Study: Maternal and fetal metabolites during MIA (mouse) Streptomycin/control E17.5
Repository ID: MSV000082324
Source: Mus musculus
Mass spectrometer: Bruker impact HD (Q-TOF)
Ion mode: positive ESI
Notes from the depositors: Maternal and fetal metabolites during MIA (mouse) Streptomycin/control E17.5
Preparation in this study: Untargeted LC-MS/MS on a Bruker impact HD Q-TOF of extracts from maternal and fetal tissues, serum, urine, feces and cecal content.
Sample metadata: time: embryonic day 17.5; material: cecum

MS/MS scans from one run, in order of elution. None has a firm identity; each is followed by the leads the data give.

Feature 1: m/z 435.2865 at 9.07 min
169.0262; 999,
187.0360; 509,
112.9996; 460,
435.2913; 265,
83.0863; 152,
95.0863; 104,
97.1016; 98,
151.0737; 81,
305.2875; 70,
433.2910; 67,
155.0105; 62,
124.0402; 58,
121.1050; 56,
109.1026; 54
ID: Fragments with one fitting formula: 124.0402 C6H6NO2+, 97.1016 C7H13+, 95.0863 C7H11+, 83.0863 C6H11+. No formula scored well. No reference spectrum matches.

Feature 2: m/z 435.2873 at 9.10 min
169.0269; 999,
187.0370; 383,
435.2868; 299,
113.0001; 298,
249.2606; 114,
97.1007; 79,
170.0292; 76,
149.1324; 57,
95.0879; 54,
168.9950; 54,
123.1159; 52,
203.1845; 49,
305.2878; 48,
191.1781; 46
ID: Fragments with one fitting formula: 149.1324 C11H17+, 97.1007 C7H13+. No formula scored well. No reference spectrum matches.

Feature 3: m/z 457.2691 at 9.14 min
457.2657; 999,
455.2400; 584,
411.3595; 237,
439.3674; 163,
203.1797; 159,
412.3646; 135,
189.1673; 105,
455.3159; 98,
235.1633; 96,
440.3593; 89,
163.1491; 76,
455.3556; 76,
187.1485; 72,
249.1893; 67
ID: Fragments with one fitting formula: 163.1491 C12H19+. No formula scored well. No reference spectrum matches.

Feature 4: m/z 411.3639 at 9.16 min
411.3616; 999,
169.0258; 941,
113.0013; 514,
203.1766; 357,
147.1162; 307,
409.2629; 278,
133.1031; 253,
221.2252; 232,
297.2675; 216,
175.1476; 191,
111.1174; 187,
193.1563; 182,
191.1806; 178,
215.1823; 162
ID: Fragments with one fitting formula: 111.1174 C8H15+. No formula scored well. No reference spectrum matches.

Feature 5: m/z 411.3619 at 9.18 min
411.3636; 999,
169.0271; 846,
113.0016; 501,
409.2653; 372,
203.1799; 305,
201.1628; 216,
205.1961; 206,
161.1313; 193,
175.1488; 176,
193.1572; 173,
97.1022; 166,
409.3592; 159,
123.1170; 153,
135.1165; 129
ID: Fragments with one fitting formula: 135.1165 C10H15+, 123.1170 C9H15+, 97.1022 C7H13+. No formula scored well. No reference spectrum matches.

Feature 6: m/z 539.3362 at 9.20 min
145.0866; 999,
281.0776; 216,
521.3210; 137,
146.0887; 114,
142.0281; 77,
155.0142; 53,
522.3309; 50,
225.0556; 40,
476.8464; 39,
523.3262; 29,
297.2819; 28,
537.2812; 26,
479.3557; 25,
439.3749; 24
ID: Ion formula probably C26H52O9P+.
Annotated peaks: m/z 521.3210 C26H50O8P+ (H2O lost); m/z 281.0776 C10H18O7P+; m/z 145.0866 C7H13O3+

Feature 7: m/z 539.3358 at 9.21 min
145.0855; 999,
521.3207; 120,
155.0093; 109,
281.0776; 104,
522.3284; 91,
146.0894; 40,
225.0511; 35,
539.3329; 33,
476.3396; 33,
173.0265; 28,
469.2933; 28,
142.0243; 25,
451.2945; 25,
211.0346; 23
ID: Ion formula probably C26H52O9P+.
Annotated peaks: m/z 539.3329 C26H52O9P+ (precursor); m/z 521.3207 C26H50O8P+ (H2O lost); m/z 281.0776 C10H18O7P+; m/z 155.0093 C3H8O5P+; m/z 145.0855 C7H13O3+

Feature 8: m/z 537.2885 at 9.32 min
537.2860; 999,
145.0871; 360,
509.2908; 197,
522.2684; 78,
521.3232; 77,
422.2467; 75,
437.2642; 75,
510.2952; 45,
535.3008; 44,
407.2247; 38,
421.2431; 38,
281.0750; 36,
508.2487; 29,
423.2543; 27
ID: Likely formula C33H36N4O3 ([M+H]+, ion C33H37N4O3+). Class: Tetrapyrroles and derivatives.
Annotated peaks: m/z 537.2860 C33H37N4O3+ (precursor); m/z 509.2908 C32H37N4O2+ (CO lost); m/z 423.2543 C28H31N4+; m/z 407.2247 C27H27N4+; m/z 145.0871 C7H13O3+
